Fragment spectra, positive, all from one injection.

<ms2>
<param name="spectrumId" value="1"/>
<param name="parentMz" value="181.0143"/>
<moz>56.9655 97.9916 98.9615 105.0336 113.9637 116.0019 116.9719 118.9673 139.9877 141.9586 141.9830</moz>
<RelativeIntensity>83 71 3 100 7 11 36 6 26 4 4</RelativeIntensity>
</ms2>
Reads as inorganic or metal-containing ion. Estimated probability 0.80. Eluted at 41.9 min.

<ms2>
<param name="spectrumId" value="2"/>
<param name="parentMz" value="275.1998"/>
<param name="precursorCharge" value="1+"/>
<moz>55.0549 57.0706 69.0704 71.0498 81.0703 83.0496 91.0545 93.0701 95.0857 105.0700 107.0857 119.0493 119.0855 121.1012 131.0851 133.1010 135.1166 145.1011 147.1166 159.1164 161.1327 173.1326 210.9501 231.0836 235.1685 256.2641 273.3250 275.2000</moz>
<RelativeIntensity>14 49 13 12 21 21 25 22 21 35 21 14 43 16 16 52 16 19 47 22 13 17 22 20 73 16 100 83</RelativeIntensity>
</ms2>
Composition C18H27O2+; not identified further. Estimated probability 1.00. Eluted at 41.9 min.
Fragment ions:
- m/z 55.0549 C4H7+
- m/z 57.0706 C4H9+
- m/z 69.0704 C5H9+
- m/z 71.0498 C4H7O+
- m/z 81.0703 C6H9+
- m/z 83.0496 C5H7O+
- m/z 91.0545 C7H7+
- m/z 93.0701 C7H9+
- m/z 95.0857 C7H11+
- m/z 105.0700 C8H9+
- m/z 107.0857 C8H11+
- m/z 119.0493 C8H7O+
- m/z 119.0855 C9H11+
- m/z 121.1012 C9H13+
- m/z 131.0851 C10H11+
- m/z 133.1010 C10H13+
- m/z 135.1166 C10H15+
- m/z 145.1011 C11H13+
- m/z 147.1166 C11H15+
- m/z 159.1164 C12H15+
- m/z 161.1327 C12H17+
- m/z 173.1326 C13H17+
- m/z 235.1685 C15H23O2+
- m/z 275.2000 C18H27O2+ (precursor)

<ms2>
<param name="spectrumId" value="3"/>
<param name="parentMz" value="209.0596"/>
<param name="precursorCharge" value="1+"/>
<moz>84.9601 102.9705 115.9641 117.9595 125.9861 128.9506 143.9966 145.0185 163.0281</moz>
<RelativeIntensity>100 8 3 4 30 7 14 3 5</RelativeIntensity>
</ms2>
Likely calcium adduct ion: CaC8H13N2O2+. Estimated probability 0.62. Eluted at 42.0 min.

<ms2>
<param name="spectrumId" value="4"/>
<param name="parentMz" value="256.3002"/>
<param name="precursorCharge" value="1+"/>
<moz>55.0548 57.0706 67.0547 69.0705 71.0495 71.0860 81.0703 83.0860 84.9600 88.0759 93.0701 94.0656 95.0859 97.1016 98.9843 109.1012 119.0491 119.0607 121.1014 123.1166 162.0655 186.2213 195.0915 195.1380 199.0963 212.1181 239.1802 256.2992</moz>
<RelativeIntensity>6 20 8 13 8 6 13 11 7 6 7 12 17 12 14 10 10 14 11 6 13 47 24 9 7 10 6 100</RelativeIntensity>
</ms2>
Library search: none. Formula: undetermined. Small ions: 71.0860 C5H11+. Eluted at 41.9 min.

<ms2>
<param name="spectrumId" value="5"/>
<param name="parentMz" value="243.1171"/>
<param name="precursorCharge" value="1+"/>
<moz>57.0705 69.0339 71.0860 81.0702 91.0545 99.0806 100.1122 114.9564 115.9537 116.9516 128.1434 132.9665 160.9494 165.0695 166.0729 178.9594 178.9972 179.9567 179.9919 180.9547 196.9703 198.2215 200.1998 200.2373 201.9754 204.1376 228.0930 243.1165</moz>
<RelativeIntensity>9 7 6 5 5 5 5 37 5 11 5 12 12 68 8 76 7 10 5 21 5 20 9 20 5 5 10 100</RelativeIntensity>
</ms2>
Tentative composition C19H15+. This spectrum alone may not be enough to confirm it. Eluted at 42.0 min.

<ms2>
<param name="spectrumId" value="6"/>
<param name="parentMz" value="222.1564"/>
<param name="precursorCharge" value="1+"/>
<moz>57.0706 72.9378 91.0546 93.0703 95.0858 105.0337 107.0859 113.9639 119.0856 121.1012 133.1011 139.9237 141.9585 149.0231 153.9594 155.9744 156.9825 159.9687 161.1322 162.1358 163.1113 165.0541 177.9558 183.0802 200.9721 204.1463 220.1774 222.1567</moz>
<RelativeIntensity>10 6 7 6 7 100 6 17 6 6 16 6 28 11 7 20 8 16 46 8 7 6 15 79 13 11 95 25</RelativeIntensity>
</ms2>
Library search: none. Formula: undetermined. Precursor loses H2O to 204.1463. Small ions: 95.0858 C7H11+. Eluted at 41.8 min.

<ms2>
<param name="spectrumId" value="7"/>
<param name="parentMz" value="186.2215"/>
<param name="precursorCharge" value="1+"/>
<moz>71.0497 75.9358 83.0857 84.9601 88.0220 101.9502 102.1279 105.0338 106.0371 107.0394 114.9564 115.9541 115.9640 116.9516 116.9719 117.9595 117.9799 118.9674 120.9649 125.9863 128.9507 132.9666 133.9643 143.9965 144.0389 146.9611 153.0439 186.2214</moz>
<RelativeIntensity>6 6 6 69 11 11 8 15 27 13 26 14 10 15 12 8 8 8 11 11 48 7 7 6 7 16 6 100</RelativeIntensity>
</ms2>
Reads as inorganic or metal-containing ion. Estimated probability 0.80. Eluted at 41.8 min.

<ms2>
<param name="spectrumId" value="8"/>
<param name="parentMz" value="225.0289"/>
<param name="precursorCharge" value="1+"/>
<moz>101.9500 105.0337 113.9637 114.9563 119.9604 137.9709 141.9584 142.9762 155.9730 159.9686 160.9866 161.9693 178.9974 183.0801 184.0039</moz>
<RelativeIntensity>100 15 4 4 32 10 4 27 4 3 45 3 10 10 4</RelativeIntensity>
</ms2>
Reads as inorganic or metal-containing ion. Estimated probability 0.80. Eluted at 42.0 min.

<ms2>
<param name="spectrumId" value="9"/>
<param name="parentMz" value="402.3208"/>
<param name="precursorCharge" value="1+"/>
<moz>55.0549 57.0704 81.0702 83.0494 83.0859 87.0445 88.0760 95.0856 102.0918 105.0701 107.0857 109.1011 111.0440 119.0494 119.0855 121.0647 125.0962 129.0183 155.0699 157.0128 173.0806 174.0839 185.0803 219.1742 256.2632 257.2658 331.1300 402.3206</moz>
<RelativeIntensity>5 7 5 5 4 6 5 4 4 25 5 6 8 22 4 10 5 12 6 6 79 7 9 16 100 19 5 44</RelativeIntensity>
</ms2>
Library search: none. Ranked ion formulas (unconfirmed): C22H44NO5+, score 0.76. Under C22H44NO5+: main product ions: 256.2632 C16H34NO+, 219.1742 C15H23O+, 185.0803 C9H13O4+, 173.0806 C8H13O4+, 155.0699 C8H11O3+, 129.0183 C5H5O4+, 125.0962 C8H13O+, 121.0647 C8H9O+, 119.0855 C9H11+, 119.0494 C8H7O+, 111.0440 C6H7O2+, 109.1011 C8H13+, 107.0857 C8H11+, 105.0701 C8H9+, 102.0918 C5H12NO+, 95.0856 C7H11+, 88.0760 C4H10NO+, 87.0445 C4H7O2+, 83.0494 C5H7O+, 81.0702 C6H9+, 57.0704 C4H9+, 55.0549 C4H7+. Precursor loses C6H10O4 to 256.2632. Eluted at 41.8 min.

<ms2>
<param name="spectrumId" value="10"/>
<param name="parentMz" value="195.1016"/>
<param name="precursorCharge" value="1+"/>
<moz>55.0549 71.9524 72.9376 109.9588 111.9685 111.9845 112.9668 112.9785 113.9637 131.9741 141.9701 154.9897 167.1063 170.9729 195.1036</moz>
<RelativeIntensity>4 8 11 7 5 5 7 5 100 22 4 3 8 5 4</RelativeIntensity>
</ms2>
Tentative composition C11H15O3+. This spectrum alone may not be enough to confirm it. Some main peaks are unassigned, so the spectrum may be mixed. Eluted at 41.9 min.

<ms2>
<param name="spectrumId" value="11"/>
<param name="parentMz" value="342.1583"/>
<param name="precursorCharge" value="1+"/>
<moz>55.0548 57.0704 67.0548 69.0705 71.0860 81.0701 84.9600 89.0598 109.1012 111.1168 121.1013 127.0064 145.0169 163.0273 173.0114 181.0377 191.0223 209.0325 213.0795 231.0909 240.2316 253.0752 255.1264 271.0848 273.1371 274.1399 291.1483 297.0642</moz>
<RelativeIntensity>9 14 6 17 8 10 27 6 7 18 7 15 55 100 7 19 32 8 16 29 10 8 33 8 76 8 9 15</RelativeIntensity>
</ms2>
Reads as metal adduct ion. Estimated probability 0.53. Eluted at 42.0 min.

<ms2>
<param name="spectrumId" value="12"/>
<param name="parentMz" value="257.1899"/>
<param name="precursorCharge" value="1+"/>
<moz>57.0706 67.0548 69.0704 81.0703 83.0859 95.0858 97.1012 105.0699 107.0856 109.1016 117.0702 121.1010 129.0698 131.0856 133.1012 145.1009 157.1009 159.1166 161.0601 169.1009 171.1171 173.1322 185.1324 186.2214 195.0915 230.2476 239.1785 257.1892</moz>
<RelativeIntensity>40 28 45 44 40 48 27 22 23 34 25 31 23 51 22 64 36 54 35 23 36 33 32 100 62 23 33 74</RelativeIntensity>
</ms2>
Composition C18H25O+; not identified further. This scan alone may not settle the call. Estimated probability 0.98. Eluted at 42.0 min.
Fragment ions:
- m/z 57.0706 C4H9+
- m/z 67.0548 C5H7+
- m/z 69.0704 C5H9+
- m/z 81.0703 C6H9+
- m/z 83.0859 C6H11+
- m/z 95.0858 C7H11+
- m/z 97.1012 C7H13+
- m/z 105.0699 C8H9+
- m/z 107.0856 C8H11+
- m/z 109.1016 C8H13+
- m/z 117.0702 C9H9+
- m/z 121.1010 C9H13+
- m/z 129.0698 C10H9+
- m/z 131.0856 C10H11+
- m/z 133.1012 C10H13+
- m/z 145.1009 C11H13+
- m/z 157.1009 C12H13+
- m/z 159.1166 C12H15+
- m/z 169.1009 C13H13+
- m/z 171.1171 C13H15+
- m/z 173.1322 C13H17+
- m/z 185.1324 C14H17+
- m/z 257.1892 C18H25O+ (precursor)

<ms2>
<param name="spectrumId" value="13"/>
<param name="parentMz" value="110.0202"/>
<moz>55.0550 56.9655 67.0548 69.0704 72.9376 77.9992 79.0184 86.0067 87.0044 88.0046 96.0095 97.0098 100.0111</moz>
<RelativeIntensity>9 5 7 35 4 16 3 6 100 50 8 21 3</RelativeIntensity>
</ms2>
Likely magnesium adduct ion: MgC2H4N3O+. This scan alone may not settle the call. Estimated probability 0.89. Eluted at 42.0 min.

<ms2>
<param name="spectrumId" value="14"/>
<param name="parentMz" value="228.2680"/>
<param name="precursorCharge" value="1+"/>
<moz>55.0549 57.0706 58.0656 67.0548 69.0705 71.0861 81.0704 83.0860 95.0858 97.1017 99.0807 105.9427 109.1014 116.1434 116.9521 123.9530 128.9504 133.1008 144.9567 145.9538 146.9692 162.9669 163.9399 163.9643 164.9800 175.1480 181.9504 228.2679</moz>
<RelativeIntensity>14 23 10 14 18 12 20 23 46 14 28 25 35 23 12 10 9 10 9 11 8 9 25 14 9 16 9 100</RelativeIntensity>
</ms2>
Composition C15H34N+; not identified further. Eluted at 41.9 min.

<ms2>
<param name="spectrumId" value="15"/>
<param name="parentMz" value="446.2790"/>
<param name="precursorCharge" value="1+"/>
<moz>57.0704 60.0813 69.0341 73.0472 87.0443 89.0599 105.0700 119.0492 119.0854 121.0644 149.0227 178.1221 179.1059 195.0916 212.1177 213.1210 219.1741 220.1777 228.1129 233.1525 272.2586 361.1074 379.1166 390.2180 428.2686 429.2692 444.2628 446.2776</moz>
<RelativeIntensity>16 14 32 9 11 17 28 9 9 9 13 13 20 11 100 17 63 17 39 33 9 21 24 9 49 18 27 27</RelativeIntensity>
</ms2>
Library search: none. Formula: undetermined. Precursor loses H2O to 428.2686. Small ions: 121.0644 C8H9O+, 119.0854 C9H11+, 105.0700 C8H9+, 89.0599 C4H9O2+, 87.0443 C4H7O2+, 60.0813 C3H10N+, 57.0704 C4H9+. Eluted at 42.0 min.

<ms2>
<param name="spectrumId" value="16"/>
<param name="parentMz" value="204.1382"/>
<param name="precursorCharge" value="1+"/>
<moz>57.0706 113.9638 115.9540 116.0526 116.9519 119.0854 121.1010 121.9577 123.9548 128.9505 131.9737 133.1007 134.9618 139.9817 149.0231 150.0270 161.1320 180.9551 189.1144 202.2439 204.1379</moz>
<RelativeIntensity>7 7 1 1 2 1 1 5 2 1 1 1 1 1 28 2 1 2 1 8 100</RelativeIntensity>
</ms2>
Tentative composition C13H18NO+. Eluted at 41.8 min.

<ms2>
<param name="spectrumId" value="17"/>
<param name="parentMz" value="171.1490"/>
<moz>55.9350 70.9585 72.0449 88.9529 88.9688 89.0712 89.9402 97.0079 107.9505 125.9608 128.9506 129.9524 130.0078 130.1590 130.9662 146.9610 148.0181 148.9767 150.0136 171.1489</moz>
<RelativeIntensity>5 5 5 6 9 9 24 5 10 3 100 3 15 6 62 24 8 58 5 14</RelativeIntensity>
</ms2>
Tentative composition C9H19N2O+. This spectrum alone may not be enough to confirm it. Some main peaks are unassigned, so the spectrum may be mixed. Eluted at 42.0 min.

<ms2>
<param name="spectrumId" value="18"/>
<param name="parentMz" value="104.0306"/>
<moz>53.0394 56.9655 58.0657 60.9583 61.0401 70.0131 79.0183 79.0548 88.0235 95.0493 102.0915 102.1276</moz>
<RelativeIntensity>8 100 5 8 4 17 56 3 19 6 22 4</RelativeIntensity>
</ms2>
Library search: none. Formula: undetermined. Eluted at 42.0 min.

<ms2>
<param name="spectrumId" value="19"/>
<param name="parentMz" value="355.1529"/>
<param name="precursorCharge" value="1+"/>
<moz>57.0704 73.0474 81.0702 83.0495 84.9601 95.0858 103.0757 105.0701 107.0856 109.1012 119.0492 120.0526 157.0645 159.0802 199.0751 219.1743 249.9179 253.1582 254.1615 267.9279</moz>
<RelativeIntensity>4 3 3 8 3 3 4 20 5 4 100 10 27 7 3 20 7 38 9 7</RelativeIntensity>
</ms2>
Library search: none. Ranked ion formulas (unconfirmed): C21H23O5+, score 0.28. Small ions: 159.0802 C11H11O+, 157.0645 C11H9O+, 105.0701 C8H9+, 83.0495 C5H7O+. Eluted at 41.8 min.

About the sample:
Source: Nelumbo nucifera
MS platform: Q Exactive
Study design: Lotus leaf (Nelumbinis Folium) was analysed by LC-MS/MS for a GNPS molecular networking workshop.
Method: Q Exactive
Material: leaf
Dataset: Workshop molecular network
Keywords: Lotus leaf (Nelumbinis Folium), GNPS
